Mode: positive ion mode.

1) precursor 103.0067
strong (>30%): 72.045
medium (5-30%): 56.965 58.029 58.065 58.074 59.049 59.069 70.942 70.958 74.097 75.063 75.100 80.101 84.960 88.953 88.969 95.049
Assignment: Unassigned. RT 1543 s.

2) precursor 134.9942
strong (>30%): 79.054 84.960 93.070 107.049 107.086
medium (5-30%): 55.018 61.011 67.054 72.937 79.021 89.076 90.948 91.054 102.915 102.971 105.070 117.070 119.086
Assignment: Small ions: 55.018 C3H3O+. RT 1545 s.

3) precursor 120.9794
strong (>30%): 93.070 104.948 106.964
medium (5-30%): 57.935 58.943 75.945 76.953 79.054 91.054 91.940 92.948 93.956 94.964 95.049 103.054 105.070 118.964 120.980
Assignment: Probably not a sample metabolite as such: nickel adduct ion, NiC2H7O2+. RT 1543 s.

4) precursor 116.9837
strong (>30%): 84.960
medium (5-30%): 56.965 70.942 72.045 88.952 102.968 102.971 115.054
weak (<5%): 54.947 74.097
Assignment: Reads as inorganic or metal-containing ion. RT 1545 s.

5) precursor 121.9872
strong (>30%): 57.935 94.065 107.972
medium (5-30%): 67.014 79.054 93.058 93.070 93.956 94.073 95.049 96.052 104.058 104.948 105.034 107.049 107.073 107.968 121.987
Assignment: Reads as inorganic or metal-containing ion. RT 1544 s.

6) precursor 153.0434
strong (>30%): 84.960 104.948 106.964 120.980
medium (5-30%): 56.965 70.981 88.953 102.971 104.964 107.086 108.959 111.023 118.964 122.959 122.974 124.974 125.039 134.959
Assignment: Not annotated. RT 1543 s.

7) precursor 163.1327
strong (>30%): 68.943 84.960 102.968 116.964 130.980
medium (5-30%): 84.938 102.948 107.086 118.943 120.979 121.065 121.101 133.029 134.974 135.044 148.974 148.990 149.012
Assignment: Unknown. RT 1543 s.

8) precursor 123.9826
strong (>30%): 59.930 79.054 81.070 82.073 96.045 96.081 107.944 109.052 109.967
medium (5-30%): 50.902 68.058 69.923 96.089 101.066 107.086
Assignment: Unassigned. RT 1544 s.

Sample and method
Mass spectrometer: Q Exactive HF
Run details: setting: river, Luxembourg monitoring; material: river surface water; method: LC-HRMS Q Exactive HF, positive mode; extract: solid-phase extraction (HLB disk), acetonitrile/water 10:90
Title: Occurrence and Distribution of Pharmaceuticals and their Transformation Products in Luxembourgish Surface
